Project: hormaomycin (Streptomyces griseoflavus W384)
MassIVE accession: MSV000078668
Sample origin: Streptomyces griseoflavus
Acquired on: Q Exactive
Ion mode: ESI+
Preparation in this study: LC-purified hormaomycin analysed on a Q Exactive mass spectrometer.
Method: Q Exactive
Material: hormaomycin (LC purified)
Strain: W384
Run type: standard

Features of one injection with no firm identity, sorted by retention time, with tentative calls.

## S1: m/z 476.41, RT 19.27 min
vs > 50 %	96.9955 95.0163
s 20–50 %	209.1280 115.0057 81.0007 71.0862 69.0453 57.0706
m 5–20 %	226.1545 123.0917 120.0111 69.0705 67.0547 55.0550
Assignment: Low-mass fragments fit 123.0917 C7H11N2+, 71.0862 C5H11+, 69.0705 C5H9+, 69.0453 C3H5N2+, 67.0547 C5H7+, 57.0706 C4H9+, 55.0550 C4H7+. No formula scored well. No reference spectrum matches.

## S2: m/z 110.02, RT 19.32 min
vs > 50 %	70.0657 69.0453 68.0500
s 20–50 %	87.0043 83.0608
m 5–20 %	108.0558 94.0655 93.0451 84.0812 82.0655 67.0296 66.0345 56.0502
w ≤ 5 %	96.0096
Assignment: No formula scored well. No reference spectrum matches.

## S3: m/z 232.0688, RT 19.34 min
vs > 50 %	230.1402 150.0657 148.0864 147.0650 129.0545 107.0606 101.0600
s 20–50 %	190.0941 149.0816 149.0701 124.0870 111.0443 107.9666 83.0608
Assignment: Low-mass fragments fit 124.0870 C6H10N3+, 111.0443 C6H7O2+, 107.0606 C6H7N2+, 101.0600 C5H9O2+, 83.0608 C4H7N2+. No formula scored well. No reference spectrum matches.
